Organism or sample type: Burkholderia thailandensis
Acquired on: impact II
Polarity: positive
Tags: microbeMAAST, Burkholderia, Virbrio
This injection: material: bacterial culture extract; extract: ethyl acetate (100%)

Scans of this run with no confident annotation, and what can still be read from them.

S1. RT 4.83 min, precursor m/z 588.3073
medium (5–30 %): 116.0710 [C5H10NO2+] / 120.0812 [C8H10N+] / 122.0721 [C6H8N3+] / 166.0870 [C9H12NO2+] / 181.0987 [C9H13N2O2+] / 183.1499 [C10H19N2O+] / 197.1293 [C10H17N2O2+] / 209.0926 [C10H13N2O3+] / 235.1562 / 326.1715 [C15H24N3O5+]
strong (> 30 %): 70.0652 [C4H8N+] / 169.1342 [C9H17N2O+] / 263.1430 [C19H19O+] / 588.3026 [C29H42N5O8+ (precursor)]
Which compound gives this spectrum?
[M+H]+ of C29H41N5O8; a weak lead is CC(C)C(NC(=O)C1CCCN1)C(=O)NC(CCC(=O)O)C(=O)N1CCCC1C(=O)NC(Cc1ccccc1)C(=O)O or something close to it. (p = 0.51).
Chance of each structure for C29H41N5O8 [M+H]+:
  CC(C)C(NC(=O)C1CCCN1)C(=O)NC(CCC(=O)O)C(=O)N1CCCC1C(=O)NC(Cc1ccccc1)C(=O)O (0.51)
  something else (0.49)

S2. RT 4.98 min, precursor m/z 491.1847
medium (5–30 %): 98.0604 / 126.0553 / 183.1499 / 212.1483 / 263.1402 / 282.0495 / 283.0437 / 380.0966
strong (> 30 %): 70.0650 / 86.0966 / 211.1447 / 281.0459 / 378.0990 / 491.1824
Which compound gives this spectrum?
Small ions: 86.0966 C5H12N+, 70.0650 C4H8N+. Commonly read as 86.0966 (leucine or isoleucine immonium), 70.0650 (proline immonium), though other structures fit.

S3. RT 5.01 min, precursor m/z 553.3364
weak (≤ 5 %): 126.0551 [C6H8NO2+] / 155.1186 / 183.1139 / 325.1876
medium (5–30 %): 70.0650 [C4H8N+] / 86.0966 [C5H12N+] / 200.1401 [C9H18N3O2+] / 230.1586 / 327.2112 / 553.3339 [C26H45N6O7+ (precursor)]
strong (> 30 %): 229.1553 [C11H21N2O3+] / 326.2078 [C16H28N3O4+]
What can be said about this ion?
[M+H]+ of C26H44N6O7; a weak lead is CCC(C)C(NC(=O)C(N)CC(N)=O)C(=O)N1CCCC1C(=O)N1CCCC1C(=O)NC(CC(C)C)C(=O)O or something close to it. Likely class: Polypeptides. (p = 0.53).
Chance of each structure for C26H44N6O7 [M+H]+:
  CCC(C)C(NC(=O)C(N)CC(N)=O)C(=O)N1CCCC1C(=O)N1CCCC1C(=O)NC(CC(C)C)C(=O)O (0.30)
  CCC(C)C(NC(=O)C1CCCN1C(=O)C1CCCN1C(=O)C(NC(=O)C(N)CC(N)=O)C(C)CC)C(=O)O (in silico) (0.10)
  something else (0.60)

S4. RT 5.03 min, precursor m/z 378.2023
medium (5–30 %): 115.0506 [C4H7N2O2+] / 132.1028 [C6H14NO2+] / 157.0611 [C6H9N2O3+] / 167.0820 [C8H11N2O2+] / 175.0720 [C6H11N2O4+] / 184.1085 [C8H14N3O2+ (loss of C11H14O3)] / 203.0675 [C7H11N2O5+ (loss of C12H17N)] / 309.1452 [C15H21N2O5+ (loss of C4H7N)] / 316.1513 / 369.6874
strong (> 30 %): 70.0650 [C4H8N+] / 86.0967 [C5H12N+] / 212.1037 [C9H14N3O3+ (loss of C10H14O2)] / 229.1555 [C11H21N2O3+ (loss of C8H7NO2)]
Annotation?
Ion formula probably C19H28N3O5+. The call may need more than this one scan. (p = 0.58).
Chance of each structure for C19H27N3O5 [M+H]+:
  Tyr-Pro-Val, CC(C)C(NC(=O)C1CCCN1C(=O)C(N)Cc1ccc(O)cc1)C(=O)O (0.40)
  something else (0.60)

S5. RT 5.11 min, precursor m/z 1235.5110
medium (5–30 %): 245.1295 / 259.0756 / 356.1292 / 361.1963 / 476.2047 / 504.2002 / 620.2635 / 1235.5104 [C58H79N10O16S2+ (precursor)]
strong (> 30 %): 217.1344 [C13H17N2O+] / 360.1929 / 475.2018 / 503.1966 / 618.2598 / 619.2629
Annotation?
Ion formula probably C58H79N10O16S2+. Another ion of the same compound would help confirm this. (p = 0.70)

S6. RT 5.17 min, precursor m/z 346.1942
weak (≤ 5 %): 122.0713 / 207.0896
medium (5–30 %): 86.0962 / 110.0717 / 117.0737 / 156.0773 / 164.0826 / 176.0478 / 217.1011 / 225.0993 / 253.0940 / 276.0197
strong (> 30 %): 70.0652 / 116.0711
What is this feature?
Small ions: 116.0711 C5H10NO2+, 86.0962 C5H12N+, 70.0652 C4H8N+. Commonly read as 86.0962 (leucine or isoleucine immonium), 70.0652 (proline immonium), though other structures fit.

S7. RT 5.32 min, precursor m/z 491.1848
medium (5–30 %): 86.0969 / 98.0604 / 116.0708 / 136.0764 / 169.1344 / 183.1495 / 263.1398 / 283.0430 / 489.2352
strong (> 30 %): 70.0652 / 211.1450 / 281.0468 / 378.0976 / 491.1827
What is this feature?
Small ions: 116.0708 C5H10NO2+, 86.0969 C5H12N+, 70.0652 C4H8N+. Commonly read as 86.0969 (leucine or isoleucine immonium), 70.0652 (proline immonium), though other structures fit.

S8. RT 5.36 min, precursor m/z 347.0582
medium (5–30 %): 70.0652 [C4H8N+] / 148.0403 [C8H6NO2+ (loss of C6H11Cl2NO2)] / 175.0630 [C7H12ClN2O+ (loss of C7H5ClO3)] / 217.1017 / 222.0329 [C11H9ClNO2+ (loss of C3H8ClNO2)] / 258.9934 [C11H9Cl2O3+ (loss of C3H8N2O)] / 286.0042 [C12H10Cl2NO3+ (loss of C2H7NO)]
strong (> 30 %): 116.0712 [C5H10NO2+] / 149.0475 [C5H10ClN2O+ (loss of C9H7ClO3)] / 150.0554 [C8H8NO2+ (loss of C6H9Cl2NO2)] / 176.0475 [C7H11ClNO2+ (loss of C7H6ClNO2)] / 276.0204 [C11H12Cl2NO3+ (loss of C3H5NO)] / 278.0175 / 347.0573 [C14H17Cl2N2O4+ (precursor)]
Annotation?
Ion C14H17Cl2N2O4+, likely [M+H]+ of C14H16Cl2N2O4; structure open. A better scan would help confirm this. (p = 0.71).
Chance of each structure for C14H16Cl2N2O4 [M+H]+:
  CC(N)C(=O)NC1c2cccc(O)c2C(=O)OC1(C)C(Cl)Cl (0.17)
  something else (0.83)

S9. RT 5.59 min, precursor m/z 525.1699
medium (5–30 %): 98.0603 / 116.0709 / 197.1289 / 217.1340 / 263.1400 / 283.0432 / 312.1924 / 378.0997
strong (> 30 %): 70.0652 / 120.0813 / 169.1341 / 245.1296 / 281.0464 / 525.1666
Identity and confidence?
Small ions: 120.0813 C8H10N+, 116.0709 C5H10NO2+, 70.0652 C4H8N+. Commonly read as 120.0813 (phenylalanine immonium), 70.0652 (proline immonium), though other structures fit.

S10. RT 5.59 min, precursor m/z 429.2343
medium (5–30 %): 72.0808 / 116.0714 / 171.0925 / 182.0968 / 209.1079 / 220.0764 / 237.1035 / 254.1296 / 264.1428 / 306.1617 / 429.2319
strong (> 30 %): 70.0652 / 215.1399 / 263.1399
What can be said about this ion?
Small ions: 116.0714 C5H10NO2+, 72.0808 C4H10N+, 70.0652 C4H8N+. Commonly read as 70.0652 (proline immonium), though other structures fit.

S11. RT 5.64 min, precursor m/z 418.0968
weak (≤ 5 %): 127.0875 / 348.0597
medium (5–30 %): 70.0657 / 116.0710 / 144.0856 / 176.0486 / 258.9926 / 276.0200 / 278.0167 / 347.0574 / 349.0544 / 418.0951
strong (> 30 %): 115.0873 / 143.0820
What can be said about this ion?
Small ions: 116.0710 C5H10NO2+, 115.0873 C5H11N2O+, 70.0657 C4H8N+.

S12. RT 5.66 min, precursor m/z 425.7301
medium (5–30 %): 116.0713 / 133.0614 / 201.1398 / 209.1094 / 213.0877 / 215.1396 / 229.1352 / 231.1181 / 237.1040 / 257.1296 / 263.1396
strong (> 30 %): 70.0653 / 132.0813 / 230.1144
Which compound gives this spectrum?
Small ions: 132.0813 C9H10N+, 116.0713 C5H10NO2+, 70.0653 C4H8N+. Commonly read as 70.0653 (proline immonium), though other structures fit.

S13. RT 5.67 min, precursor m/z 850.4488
medium (5–30 %): 132.0813 [C9H10N+] / 183.1496 [C10H19N2O+] / 258.1330 / 264.1357 [C13H18N3O3+] / 349.2250 / 412.2066 / 593.3451 / 621.3421
strong (> 30 %): 201.1396 [C13H17N2+] / 229.1348 [C14H17N2O+] / 230.1148 / 257.1297 [C15H17N2O2+] / 411.2043 / 850.4454 [C42H60N9O10+ (precursor)]
What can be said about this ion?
Ion formula probably C42H60N9O10+. (p = 0.59)

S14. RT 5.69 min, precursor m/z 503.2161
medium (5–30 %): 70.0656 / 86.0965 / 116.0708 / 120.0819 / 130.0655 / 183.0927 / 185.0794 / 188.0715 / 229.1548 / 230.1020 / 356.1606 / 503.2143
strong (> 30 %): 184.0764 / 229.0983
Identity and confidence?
Small ions: 130.0655 C9H8N+, 120.0819 C8H10N+, 116.0708 C5H10NO2+, 86.0965 C5H12N+, 70.0656 C4H8N+. Commonly read as 70.0656 (proline immonium), though other structures fit.

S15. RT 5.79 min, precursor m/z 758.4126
medium (5–30 %): 70.0650 [C4H8N+] / 110.0720 [C5H8N3+] / 183.1504 [C10H19N2O+] / 199.1085 [C9H15N2O3+] / 211.1449 [C11H19N2O2+] / 217.1350 [C13H17N2O+] / 227.1041 / 229.1552 [C11H21N2O3+] / 245.1284 [C14H17N2O2+] / 292.1420 / 433.2198
strong (> 30 %): 320.1364 / 344.1841 / 758.4136 [C37H56N7O10+ (precursor)]
What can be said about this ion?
Ion C37H56N7O10+, likely [M+H]+ of C37H55N7O10; structure open. A better scan would help confirm this. (p = 0.76).
Chance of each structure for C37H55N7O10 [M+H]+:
  CC(NC(=O)C(N)C(C)C)C(=O)N1CCCC1C(=O)NC(Cc1ccccc1)C(=O)N1CCCC1C(=O)NC(CCC(=O)O)C(=O)NC(C(=O)O)C(C)C (in silico) (0.13)
  something else (0.87)

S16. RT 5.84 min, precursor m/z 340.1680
weak (≤ 5 %): 137.0706 [C7H9N2O+]
medium (5–30 %): 70.0652 [C4H8N+] / 107.0495 [C7H7O+] / 116.0714 [C5H10NO2+] / 136.0634 [C7H8N2O+•] / 149.1077 [C9H13N2+ (loss of C10H9NO3)] / 168.0541 [C7H8N2O3+•] / 177.1033 [C10H13N2O+ (loss of C9H9NO2)] / 206.1300 [C11H16N3O+ (loss of C8H6O2)] / 219.1004 / 233.1167 / 235.1280
strong (> 30 %): 234.1246 [C12H16N3O2+ (loss of C7H6O)] / 340.1662 [C19H22N3O3+ (precursor)]
What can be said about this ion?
Ion C19H22N3O3+, likely [M+H]+ of C19H21N3O3; structure open. A better scan would help confirm this. (p = 0.76)

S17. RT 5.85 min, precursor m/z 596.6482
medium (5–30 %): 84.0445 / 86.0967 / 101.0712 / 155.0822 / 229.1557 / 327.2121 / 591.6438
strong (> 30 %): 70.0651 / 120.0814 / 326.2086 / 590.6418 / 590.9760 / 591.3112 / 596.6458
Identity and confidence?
Small ions: 120.0814 C8H10N+, 101.0712 C4H9N2O+, 86.0967 C5H12N+, 84.0445 C4H6NO+, 70.0651 C4H8N+. Commonly read as 120.0814 (phenylalanine immonium), 70.0651 (proline immonium), though other structures fit.

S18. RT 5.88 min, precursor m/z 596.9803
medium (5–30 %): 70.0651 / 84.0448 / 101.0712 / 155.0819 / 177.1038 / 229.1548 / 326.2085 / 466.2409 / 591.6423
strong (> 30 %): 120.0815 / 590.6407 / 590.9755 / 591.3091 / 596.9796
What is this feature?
Small ions: 120.0815 C8H10N+, 101.0712 C4H9N2O+, 84.0448 C4H6NO+, 70.0651 C4H8N+. Commonly read as 120.0815 (phenylalanine immonium), 70.0651 (proline immonium), though other structures fit.

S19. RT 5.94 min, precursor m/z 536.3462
medium (5–30 %): 98.0967 [C6H12N+] / 116.0710 [C5H10NO2+] / 197.1295 [C10H17N2O2+] / 312.1931 [C15H26N3O4+] / 327.2120 / 536.3438 [C27H46N5O6+ (precursor)]
strong (> 30 %): 70.0651 [C4H8N+] / 169.1341 [C9H17N2O+] / 169.1710 [C10H21N2+] / 197.1661 [C11H21N2O+] / 225.1607 [C12H21N2O2+] / 229.1557 [C11H21N2O3+] / 326.2086 [C16H28N3O4+] / 421.2809 [C22H37N4O4+ (loss of C5H9NO2)]
Best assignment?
Ion formula probably C27H46N5O6+. (p = 0.54)

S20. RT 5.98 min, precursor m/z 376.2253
weak (≤ 5 %): 103.0540 / 117.0742 / 262.1657 / 376.2249 [C20H30N3O4+ (precursor)]
medium (5–30 %): 70.0652 [C4H8N+] / 86.0967 [C5H12N+] / 121.0844 / 229.1559 [C11H21N2O3+ (loss of C9H9NO)] / 233.1661 [C14H21N2O+ (loss of C6H9NO3)] / 261.1612 [C15H21N2O2+ (loss of C5H9NO2)]
strong (> 30 %): 116.0712 [C5H10NO2+] / 120.0812 [C8H10N+]
Annotation?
[M+H]+ of C20H29N3O4; a weak lead is Leu-Phe-Pro, CC(C)CC(N)C(=O)NC(Cc1ccccc1)C(=O)N1CCCC1C(=O)O or something close to it. (p = 0.52).
Chance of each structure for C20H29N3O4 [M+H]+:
  Leu-Phe-Pro, CC(C)CC(N)C(=O)NC(Cc1ccccc1)C(=O)N1CCCC1C(=O)O (0.25)
  Ile-Phe-Pro, CCC(C)C(N)C(=O)NC(Cc1ccccc1)C(=O)N1CCCC1C(=O)O (0.09)
  Phe-Leu-Pro, CC(C)CC(NC(=O)C(N)Cc1ccccc1)C(=O)N1CCCC1C(=O)O (0.04)
  Phe-Ile-Pro, CCC(C)C(NC(=O)C(N)Cc1ccccc1)C(=O)N1CCCC1C(=O)O (0.04)
  something else (0.58)

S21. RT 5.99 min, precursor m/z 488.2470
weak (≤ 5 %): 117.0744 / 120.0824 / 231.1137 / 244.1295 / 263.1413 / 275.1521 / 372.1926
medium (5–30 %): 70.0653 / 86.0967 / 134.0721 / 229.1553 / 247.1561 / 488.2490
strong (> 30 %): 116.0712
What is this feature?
Small ions: 116.0712 C5H10NO2+, 86.0967 C5H12N+, 70.0653 C4H8N+. Commonly read as 86.0967 (leucine or isoleucine immonium), 70.0653 (proline immonium), though other structures fit.

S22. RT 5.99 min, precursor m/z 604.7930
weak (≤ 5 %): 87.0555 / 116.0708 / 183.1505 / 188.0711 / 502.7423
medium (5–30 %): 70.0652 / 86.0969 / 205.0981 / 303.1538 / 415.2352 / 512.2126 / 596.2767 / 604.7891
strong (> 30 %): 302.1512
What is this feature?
Small ions: 86.0969 C5H12N+, 70.0652 C4H8N+. Commonly read as 70.0652 (proline immonium), though other structures fit.

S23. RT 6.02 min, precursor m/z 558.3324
weak (≤ 5 %): 72.0808 [C4H10N+] / 98.0604 [C5H8NO+] / 116.0712 / 171.1497 / 195.1142 / 213.1241
medium (5–30 %): 126.0553 [C6H8NO2+] / 264.1439 / 361.1964 / 558.3289 [C29H44N5O6+ (precursor)]
strong (> 30 %): 70.0652 [C4H8N+] / 263.1397 [C14H19N2O3+] / 360.1929 [C19H26N3O4+ (loss of C10H18N2O2)]
Identity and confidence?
[M+H]+ of C29H43N5O6; a weak lead is CC(C)C(N)C(=O)NC(C(=O)N1CCCC1C(=O)N1CCCC1C(=O)NC(Cc1ccccc1)C(=O)O)C(C)C or something close to it. Likely class: Polypeptides. (p = 0.57).
Chance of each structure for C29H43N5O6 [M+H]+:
  CC(C)C(N)C(=O)NC(C(=O)N1CCCC1C(=O)N1CCCC1C(=O)NC(Cc1ccccc1)C(=O)O)C(C)C (0.57)
  something else (0.43)

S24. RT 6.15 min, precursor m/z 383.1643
medium (5–30 %): 70.0652 [C4H8N+] / 86.0971 [C5H12N+] / 110.0730 / 116.0714 [C5H10NO2+] / 267.1360
strong (> 30 %): 383.1631 [C16H28N2NaO5S+ (precursor)]
Annotation?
Ion C16H28N2NaO5S+, likely [M+Na]+ of C16H28N2O5S; structure open. Likely class: Fatty Acyls. Another ion of the same compound would help confirm this. (p = 0.89)

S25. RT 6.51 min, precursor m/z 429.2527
medium (5–30 %): 86.0970 [C5H12N+] / 116.0712 [C5H10NO2+] / 130.0663 [C9H8N+] / 144.0816 [C10H10N+] / 157.0770 [C10H9N2+] / 228.1595 / 299.1807 / 312.1731 / 316.1662 [C17H22N3O3+ (loss of C6H11NO)]
strong (> 30 %): 158.0846 [C10H10N2+•] / 171.0926 [C11H11N2+] / 227.1558 [C15H19N2+] / 298.1777 [C14H24N3O4+ (loss of C9H9N)] / 429.2514 [C23H33N4O4+ (precursor)]
Best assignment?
Ion C23H33N4O4+, likely [M+H]+ of C23H32N4O4; structure open. (p = 0.85)

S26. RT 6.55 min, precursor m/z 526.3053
medium (5–30 %): 70.0654 [C4H8N+] / 86.0966 [C5H12N+] / 144.0816 [C10H10N+] / 181.0983 [C9H13N2O2+] / 228.1585 / 268.1471 / 284.1771 [C17H22N3O+] / 312.1722 [C18H22N3O2+] / 395.2300 [C19H31N4O5+ (loss of C9H9N)]
strong (> 30 %): 158.0848 [C10H10N2+•] / 171.0926 [C11H11N2+] / 215.1403 [C10H19N2O3+] / 227.1553 [C15H19N2+] / 526.3032 [C28H40N5O5+ (precursor)]
What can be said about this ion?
Ion formula probably C28H40N5O5+. (p = 0.66).
Chance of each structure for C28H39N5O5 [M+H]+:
  CC(C)CC1NC(C(=O)NCC(=O)N2CCCC2C(=O)NC(C(=O)O)C(C)C)Cc2c[nH]c3cccc1c23 (in silico) (0.11)
  something else (0.89)

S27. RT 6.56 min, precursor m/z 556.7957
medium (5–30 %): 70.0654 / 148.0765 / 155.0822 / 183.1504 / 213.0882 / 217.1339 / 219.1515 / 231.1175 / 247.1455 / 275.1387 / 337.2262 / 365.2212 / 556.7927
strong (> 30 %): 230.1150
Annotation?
Small ions: 70.0654 C4H8N+. Commonly read as 70.0654 (proline immonium), though other structures fit.

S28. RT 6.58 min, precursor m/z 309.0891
weak (≤ 5 %): 180.0815 [C13H10N+ (loss of C4H3NO4)]
medium (5–30 %): 205.0770 [C14H9N2+ (loss of C3H4O4)] / 207.0909 / 234.0791 / 235.0872 [C15H11N2O+ (loss of C2H2O3)] / 264.0862 / 281.0926 [C16H13N2O3+ (loss of CO)] / 291.0773 [C17H11N2O3+ (loss of H2O)] / 292.0818
strong (> 30 %): 206.0853 [C14H10N2+•] / 263.0826 [C16H11N2O2+ (loss of CH2O2)] / 309.0890 [C17H13N2O4+ (precursor)]
What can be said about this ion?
Likely Flazin, O=C(O)c1cc2c([nH]c3ccccc32)c(-c2ccc(CO)o2)n1 (C17H12N2O4, [M+H]+). Likely class: Harmala alkaloids. (p = 0.80).
Chance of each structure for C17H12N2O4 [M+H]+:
  Flazin, O=C(O)c1cc2c([nH]c3ccccc32)c(-c2ccc(CO)o2)n1 (0.80)
  something else (0.20)

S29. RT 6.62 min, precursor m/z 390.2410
medium (5–30 %): 86.0967 [C5H12N+] / 105.0704 [C8H9+] / 130.0660 [C9H8N+] / 131.0727 / 189.1473 / 231.1516 [C14H19N2O+ (loss of C7H13NO3)] / 245.1662 [C15H21N2O+ (loss of C6H11NO3)] / 273.1609 [C16H21N2O2+ (loss of C5H11NO2)] / 278.1600
strong (> 30 %): 120.0815 [C8H10N+] / 132.0815 [C9H10N+] / 188.1441 [C13H18N+] / 277.1560 [C15H21N2O3+ (loss of C6H11NO)] / 390.2395 [C21H32N3O4+ (precursor)]
Identity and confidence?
Ion formula probably C21H32N3O4+. (p = 0.78)
